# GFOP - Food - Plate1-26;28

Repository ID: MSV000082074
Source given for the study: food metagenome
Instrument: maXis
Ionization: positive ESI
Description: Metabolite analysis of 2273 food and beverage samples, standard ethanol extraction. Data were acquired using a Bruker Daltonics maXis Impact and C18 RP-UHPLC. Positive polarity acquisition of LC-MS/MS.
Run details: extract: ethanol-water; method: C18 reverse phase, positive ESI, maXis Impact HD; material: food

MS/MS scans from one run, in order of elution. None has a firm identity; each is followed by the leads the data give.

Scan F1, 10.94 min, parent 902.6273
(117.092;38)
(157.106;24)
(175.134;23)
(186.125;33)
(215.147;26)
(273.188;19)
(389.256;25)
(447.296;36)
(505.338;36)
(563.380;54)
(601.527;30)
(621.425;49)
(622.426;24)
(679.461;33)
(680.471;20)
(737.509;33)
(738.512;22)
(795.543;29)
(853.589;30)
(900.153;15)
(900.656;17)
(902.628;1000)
Fragments with one fitting formula: 117.092 C6H13O2+.

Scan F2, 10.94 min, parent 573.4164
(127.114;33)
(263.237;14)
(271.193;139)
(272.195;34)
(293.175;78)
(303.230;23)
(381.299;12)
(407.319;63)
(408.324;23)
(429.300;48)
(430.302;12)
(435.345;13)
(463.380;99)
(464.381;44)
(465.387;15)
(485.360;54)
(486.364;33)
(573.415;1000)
Best ion formula, uncertain: C33H58NaO6+.
Peak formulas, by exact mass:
271.193: C15H27O4+
293.175: C17H25O4+
407.319: C25H43O4+
429.300: C25H42NaO4+
463.380: C29H51O4+
573.415: C33H58NaO6+ precursor

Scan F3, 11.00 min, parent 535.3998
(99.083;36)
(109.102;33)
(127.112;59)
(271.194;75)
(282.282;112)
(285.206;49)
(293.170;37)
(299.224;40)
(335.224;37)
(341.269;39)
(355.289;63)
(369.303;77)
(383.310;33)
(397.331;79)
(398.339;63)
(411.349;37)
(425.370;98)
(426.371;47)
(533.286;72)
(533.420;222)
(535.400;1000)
Best ion formula, uncertain: C30H56NaO6+. A better scan would help confirm this.

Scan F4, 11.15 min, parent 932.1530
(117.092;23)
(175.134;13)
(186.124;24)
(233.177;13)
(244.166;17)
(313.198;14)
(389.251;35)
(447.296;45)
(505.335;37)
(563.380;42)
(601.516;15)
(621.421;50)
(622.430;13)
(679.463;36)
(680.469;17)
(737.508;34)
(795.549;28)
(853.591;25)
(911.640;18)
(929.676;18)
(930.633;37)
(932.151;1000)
Fragments with one fitting formula: 117.092 C6H13O2+.

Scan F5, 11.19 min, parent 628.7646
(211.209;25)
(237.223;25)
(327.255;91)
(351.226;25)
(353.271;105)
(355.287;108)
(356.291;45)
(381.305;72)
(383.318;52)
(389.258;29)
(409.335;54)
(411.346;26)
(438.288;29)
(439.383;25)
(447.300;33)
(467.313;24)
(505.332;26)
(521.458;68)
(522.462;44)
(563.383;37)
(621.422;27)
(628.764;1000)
Not annotated.

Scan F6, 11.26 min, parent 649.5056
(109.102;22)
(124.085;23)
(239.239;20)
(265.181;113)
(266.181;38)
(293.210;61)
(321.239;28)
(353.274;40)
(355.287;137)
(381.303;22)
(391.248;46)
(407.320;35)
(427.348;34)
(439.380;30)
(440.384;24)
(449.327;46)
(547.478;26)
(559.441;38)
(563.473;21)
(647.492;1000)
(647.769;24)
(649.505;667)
Best ion formula, uncertain: C37H70NaO7+. Another ion of the same compound would help confirm this.

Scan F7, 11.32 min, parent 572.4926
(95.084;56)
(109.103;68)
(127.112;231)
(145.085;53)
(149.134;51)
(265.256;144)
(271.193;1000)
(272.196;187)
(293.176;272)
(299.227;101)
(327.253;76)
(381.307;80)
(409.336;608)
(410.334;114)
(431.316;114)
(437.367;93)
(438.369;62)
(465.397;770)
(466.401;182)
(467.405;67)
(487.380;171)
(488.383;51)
Best ion formula, uncertain: C33H66NO6+. A better scan would help confirm this.

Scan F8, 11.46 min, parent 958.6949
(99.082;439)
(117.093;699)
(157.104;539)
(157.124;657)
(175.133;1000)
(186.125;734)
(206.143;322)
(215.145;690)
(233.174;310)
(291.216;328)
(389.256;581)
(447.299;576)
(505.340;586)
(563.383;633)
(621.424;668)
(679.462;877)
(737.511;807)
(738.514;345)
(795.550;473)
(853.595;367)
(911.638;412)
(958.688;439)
Fragments with one fitting formula: 157.124 C9H17O2+, 99.082 C6H11O+.

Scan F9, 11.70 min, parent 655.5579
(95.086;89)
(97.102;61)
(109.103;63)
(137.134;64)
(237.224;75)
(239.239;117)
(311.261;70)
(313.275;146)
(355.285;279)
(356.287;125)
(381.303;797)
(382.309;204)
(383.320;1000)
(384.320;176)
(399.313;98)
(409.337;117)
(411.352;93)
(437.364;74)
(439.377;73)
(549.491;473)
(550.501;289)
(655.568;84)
Fragments with one fitting formula: 109.103 C8H13+, 97.102 C7H13+, 95.086 C7H11+.

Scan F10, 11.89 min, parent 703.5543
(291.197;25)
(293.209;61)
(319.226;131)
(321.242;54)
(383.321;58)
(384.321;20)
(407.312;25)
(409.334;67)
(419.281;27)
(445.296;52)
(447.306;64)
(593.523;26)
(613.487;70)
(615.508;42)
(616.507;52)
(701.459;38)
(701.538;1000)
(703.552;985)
Tentative formulas, best first: C43H75O7+ (score 0.19, explains 88%).

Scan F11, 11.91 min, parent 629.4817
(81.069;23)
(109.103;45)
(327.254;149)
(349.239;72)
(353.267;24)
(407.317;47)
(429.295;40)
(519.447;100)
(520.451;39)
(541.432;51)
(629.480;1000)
Best ion formula, uncertain: C37H66NaO6+.
Peak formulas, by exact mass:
81.069: C6H9+
327.254: C19H35O4+
349.239: C21H33O4+
429.295: C25H42NaO4+
629.480: C37H66NaO6+ precursor

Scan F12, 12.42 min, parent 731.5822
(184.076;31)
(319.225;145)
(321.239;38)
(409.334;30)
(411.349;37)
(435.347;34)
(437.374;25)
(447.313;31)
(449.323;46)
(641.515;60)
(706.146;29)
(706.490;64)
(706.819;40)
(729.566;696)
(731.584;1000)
Tentative formulas, best first: C45H79O7+ (score 0.40, explains 78%).

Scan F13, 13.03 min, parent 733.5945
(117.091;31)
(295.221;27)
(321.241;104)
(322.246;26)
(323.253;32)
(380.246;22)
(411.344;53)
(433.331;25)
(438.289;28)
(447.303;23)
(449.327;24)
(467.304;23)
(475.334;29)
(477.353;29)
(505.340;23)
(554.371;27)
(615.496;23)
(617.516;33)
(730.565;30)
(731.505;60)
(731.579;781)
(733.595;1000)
Tentative formulas, best first: C40H81N2O9+ (score 0.10, explains 83%).
